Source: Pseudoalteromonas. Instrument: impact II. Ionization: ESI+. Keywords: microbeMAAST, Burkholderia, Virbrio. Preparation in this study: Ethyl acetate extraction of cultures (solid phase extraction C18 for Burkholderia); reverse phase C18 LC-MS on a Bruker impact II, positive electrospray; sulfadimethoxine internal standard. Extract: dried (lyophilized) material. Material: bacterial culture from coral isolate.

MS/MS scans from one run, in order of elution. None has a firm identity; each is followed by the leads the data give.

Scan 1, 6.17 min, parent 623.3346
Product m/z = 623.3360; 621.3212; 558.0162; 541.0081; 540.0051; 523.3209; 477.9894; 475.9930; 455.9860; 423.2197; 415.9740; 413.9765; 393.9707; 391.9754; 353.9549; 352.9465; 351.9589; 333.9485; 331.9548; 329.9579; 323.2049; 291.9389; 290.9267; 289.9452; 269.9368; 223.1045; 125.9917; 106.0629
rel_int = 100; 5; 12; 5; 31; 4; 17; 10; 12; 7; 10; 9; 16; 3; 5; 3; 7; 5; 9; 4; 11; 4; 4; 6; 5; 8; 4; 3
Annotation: Ion formula probably C27H48N6NaO9+.

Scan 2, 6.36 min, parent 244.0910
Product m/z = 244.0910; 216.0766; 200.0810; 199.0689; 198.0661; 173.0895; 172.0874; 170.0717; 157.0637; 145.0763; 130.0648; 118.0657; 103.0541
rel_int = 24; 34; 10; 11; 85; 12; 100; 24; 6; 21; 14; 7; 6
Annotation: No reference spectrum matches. No confident formula. Low-mass fragments fit 145.0763 C9H9N2+, 130.0648 C9H8N+, 118.0657 C8H8N+, 103.0541 C8H7+.

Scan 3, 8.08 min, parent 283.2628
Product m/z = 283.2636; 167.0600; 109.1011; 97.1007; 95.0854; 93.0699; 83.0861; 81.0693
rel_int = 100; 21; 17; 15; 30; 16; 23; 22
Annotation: C18H35O2+; most likely C18H34O2 as [M+H]+. No structure assigned. Estimated probability 0.79.
Peaks: 81.0693: C6H9+; 83.0861: C6H11+; 93.0699: C7H9+ (loss of C11H26O2); 95.0854: C7H11+ (loss of C11H24O2); 97.1007: C7H13+ (loss of C11H22O2); 109.1011: C8H13+ (loss of C10H22O2); 283.2636: precursor
